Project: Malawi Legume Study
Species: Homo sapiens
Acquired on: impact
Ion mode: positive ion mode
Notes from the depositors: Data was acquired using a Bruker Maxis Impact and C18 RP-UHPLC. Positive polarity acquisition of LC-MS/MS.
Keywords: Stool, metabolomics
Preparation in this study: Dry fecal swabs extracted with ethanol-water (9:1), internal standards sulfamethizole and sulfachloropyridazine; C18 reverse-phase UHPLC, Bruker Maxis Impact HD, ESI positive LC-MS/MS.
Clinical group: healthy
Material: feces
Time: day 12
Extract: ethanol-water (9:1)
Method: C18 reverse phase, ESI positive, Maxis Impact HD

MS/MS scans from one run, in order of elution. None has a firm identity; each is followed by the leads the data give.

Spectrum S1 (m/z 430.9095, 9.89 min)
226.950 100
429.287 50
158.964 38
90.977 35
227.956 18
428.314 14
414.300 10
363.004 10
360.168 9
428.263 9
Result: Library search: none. Formula: undetermined.

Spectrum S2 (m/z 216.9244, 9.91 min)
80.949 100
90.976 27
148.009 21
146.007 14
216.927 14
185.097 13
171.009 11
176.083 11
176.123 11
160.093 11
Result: Probably not a sample metabolite as such: salt cluster ion, C2H2O4ClNa4+. A better scan would help confirm this.

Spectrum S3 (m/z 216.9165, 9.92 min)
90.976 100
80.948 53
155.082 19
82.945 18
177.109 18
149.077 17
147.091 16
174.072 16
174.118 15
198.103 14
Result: Likely inorganic or metal-containing ion. A better scan would help confirm this.

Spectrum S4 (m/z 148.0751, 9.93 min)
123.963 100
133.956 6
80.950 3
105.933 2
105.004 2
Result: Best ion formula, uncertain: C9H10NO+. Much of the strong signal is not assigned to this ion.

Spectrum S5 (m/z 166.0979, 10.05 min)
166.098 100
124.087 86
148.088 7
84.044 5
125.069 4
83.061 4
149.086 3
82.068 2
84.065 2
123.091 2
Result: C8H12N3O+; most likely C8H11N3O as [M+H]+. No structure assigned.
Chance of each structure for C8H11N3O [M+H]+: N-(2,4-diaminophenyl)acetamide, CC(=O)Nc1ccc(N)cc1N (0.06); CC(=O)Nc1ccc(C)c(N)n1 (in silico) (0.05); CC(=O)Nc1nc(N)ccc1C (in silico) (0.04); CC(=O)Nc1cc(C)cc(N)n1 (in silico) (0.04); none of these (0.81)
Assigned peaks: 83.061 = C4H7N2+ loss of C4H5NO; 84.044 = C4H6NO+ loss of C4H6N2; 124.087 = C6H10N3+ loss of C2H2O; 166.098 = precursor

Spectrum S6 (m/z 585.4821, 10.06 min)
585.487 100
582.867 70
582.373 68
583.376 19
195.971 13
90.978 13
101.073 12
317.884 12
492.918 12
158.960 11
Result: Best ion formula, uncertain: C36H66NaO4+. A better scan would help confirm this. Much of the strong signal is not assigned to this ion.

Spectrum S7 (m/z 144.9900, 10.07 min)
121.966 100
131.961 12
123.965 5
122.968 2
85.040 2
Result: Likely inorganic or metal-containing ion.

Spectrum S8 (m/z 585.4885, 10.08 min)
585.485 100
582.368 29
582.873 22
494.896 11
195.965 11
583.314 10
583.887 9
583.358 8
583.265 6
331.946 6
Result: Best ion formula, uncertain: C36H66NaO4+. A better scan would help confirm this.

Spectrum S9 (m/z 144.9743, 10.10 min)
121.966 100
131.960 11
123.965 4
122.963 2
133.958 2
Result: Likely inorganic or metal-containing ion.

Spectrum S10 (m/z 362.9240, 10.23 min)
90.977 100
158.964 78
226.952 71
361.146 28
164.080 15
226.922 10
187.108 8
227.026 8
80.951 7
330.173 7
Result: Likely inorganic or metal-containing ion.

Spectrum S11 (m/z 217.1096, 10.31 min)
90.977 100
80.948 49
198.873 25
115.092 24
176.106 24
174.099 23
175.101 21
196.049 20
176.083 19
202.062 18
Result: Likely inorganic or metal-containing ion. A better scan would help confirm this.

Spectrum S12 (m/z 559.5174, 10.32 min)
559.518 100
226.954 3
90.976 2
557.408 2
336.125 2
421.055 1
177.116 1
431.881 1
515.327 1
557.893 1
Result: Best ion formula, uncertain: C34H68N2NaO2+. This ion alone may not settle the call.

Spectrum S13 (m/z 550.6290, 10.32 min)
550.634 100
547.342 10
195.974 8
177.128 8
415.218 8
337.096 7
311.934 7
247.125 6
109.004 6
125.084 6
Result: Best ion formula, uncertain: C38H80N+.

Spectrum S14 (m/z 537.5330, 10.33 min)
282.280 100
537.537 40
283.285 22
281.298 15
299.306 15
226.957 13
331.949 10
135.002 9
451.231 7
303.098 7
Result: Tentatively N-[2-(hexadecanoylamino)ethyl]hexadecanamide, CCCCCCCCCCCCCCCC(=O)NCCNC(=O)CCCCCCCCCCCCCCC or a related isomer (C34H68N2O2, [M+H]+). Class: Fatty Acyls. A better scan would help confirm this.
Chance of each structure for C34H68N2O2 [M+H]+: N-[2-(hexadecanoylamino)ethyl]hexadecanamide, CCCCCCCCCCCCCCCC(=O)NCCNC(=O)CCCCCCCCCCCCCCC (0.59); none of these (0.41)
Assigned peaks: 282.280 = C18H36NO+; 299.306 = C18H39N2O+; 537.537 = precursor

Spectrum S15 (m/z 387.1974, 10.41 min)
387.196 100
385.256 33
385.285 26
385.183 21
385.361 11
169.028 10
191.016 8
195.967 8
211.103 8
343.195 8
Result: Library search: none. Formula: undetermined.

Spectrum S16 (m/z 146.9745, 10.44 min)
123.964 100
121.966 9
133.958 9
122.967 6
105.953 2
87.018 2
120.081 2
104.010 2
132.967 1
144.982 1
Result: Likely inorganic or metal-containing ion.

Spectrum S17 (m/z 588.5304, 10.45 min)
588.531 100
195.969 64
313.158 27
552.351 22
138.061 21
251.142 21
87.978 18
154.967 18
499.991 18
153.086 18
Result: Best ion formula, uncertain: C38H70NO3+. A better scan would help confirm this.

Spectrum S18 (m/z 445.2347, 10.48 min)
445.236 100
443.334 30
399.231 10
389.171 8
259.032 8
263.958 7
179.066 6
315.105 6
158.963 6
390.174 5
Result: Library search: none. Formula: undetermined. Precursor loses CH2O2 to 399.231, C4H8 to 389.171.

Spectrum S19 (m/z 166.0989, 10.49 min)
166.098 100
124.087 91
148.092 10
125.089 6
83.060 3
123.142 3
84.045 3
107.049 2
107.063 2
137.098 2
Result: Best ion formula, uncertain: C8H12N3O+. A better scan would help confirm this.
Assigned peaks: 124.087 = C6H10N3+ loss of C2H2O; 166.098 = precursor

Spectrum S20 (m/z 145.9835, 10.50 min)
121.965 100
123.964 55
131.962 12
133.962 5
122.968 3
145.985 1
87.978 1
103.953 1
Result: Likely inorganic or metal-containing ion.
